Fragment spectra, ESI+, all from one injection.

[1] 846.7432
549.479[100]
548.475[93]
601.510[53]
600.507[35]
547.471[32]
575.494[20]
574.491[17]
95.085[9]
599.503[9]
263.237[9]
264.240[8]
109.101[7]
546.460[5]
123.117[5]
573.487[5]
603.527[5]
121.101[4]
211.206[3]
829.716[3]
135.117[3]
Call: Composition C53H98NO6+; not identified further. The selected precursor is its M+2 isotope peak. RT 26.6 min.

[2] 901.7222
901.724[100] precursor
621.485[32]
599.503[25] C39H67O4+
622.488[9]
600.507[7]
619.470[3]
623.500[3]
263.237[3] C18H31O+
601.519[3] C39H69O4+
597.487[2] C39H65O4+
95.085[2] C7H11+
303.229[2] C18H32NaO2+
109.101[1] C8H13+
123.117[1]
624.502[1]
620.469[1]
135.117[1]
Call: Ion formula probably C57H98NaO6+. RT 26.8 min.

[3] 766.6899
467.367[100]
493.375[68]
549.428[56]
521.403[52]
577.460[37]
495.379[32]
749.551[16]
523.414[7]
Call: Composition C47H92NO6+; not identified further. A better scan would help confirm this. Some main peaks are unassigned, so the spectrum may be mixed. RT 26.5 min.

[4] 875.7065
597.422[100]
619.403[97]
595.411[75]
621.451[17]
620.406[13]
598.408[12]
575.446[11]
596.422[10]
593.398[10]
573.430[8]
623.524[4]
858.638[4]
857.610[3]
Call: Composition C55H96NaO6+; not identified further. A better scan would help confirm this. Some main peaks are unassigned, so the spectrum may be mixed. RT 26.9 min.

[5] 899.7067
619.524[100] C37H72NaO5+
621.512[79]
620.511[14] C40H69NaO3+•
622.485[12]
597.533[8]
617.519[8]
599.538[7]
618.841[3]
Call: Ion formula probably C57H96NaO6+. RT 26.4 min.

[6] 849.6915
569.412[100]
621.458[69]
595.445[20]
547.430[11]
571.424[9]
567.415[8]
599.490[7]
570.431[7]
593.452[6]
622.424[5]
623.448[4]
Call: Composition C53H94NaO6+; not identified further. A better scan would help confirm this. Some main peaks are unassigned, so the spectrum may be mixed. RT 26.7 min.

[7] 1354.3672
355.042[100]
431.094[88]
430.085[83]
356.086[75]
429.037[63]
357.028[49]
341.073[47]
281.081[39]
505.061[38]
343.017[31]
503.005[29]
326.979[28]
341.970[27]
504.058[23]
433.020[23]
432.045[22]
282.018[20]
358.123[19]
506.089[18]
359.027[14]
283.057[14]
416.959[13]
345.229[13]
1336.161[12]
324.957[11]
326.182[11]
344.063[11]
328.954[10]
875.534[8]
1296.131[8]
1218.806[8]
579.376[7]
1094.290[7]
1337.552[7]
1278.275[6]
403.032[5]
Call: Likely siloxane background ion. A better scan would help confirm this. RT 26.4 min.

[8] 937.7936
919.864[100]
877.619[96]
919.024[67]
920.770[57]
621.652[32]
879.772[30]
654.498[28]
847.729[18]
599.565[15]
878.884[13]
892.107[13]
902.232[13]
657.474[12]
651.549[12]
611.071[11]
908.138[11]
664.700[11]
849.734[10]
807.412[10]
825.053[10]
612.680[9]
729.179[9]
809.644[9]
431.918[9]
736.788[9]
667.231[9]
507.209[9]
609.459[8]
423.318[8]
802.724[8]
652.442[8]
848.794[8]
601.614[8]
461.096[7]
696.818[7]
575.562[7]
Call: Ion formula probably C59H105N2O6+. This ion alone may not settle the call. RT 26.8 min.

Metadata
Organism: Homo sapiens
Acquired on: LTQ Velos ETD
Study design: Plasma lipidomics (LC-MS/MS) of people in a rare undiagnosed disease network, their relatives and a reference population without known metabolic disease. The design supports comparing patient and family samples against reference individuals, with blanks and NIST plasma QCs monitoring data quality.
Method: LC-MS/MS lipidomics positive mode
Clinical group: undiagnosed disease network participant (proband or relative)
Material: blood plasma
Data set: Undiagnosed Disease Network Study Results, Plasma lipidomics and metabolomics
